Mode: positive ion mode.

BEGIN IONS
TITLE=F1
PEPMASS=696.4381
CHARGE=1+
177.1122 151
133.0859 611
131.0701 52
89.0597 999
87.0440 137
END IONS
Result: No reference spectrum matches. No formula scored well. By mass alone: 133.0859 C6H13O3+, 131.0701 C6H11O3+, 89.0597 C4H9O2+, 87.0440 C4H7O2+. tR 4.9 min.

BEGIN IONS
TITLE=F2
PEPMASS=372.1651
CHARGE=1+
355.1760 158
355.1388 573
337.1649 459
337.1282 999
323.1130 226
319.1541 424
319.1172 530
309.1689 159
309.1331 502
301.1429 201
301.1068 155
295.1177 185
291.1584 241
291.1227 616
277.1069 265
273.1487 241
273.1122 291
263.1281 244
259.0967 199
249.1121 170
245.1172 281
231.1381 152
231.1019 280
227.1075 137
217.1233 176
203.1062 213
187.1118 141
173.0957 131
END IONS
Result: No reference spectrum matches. No formula scored well. By mass alone: 173.0957 C12H13O+. tR 4.9 min.

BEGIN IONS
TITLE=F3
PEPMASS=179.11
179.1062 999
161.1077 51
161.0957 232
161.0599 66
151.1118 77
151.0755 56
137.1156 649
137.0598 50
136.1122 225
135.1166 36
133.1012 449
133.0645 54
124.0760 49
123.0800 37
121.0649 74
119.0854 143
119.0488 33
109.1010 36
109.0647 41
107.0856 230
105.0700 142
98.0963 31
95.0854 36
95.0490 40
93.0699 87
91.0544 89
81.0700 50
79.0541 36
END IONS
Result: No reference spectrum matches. No formula scored well. tR 4.9 min.

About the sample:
Source given for the study: environmental samples
Instrument: Q Exactive
Study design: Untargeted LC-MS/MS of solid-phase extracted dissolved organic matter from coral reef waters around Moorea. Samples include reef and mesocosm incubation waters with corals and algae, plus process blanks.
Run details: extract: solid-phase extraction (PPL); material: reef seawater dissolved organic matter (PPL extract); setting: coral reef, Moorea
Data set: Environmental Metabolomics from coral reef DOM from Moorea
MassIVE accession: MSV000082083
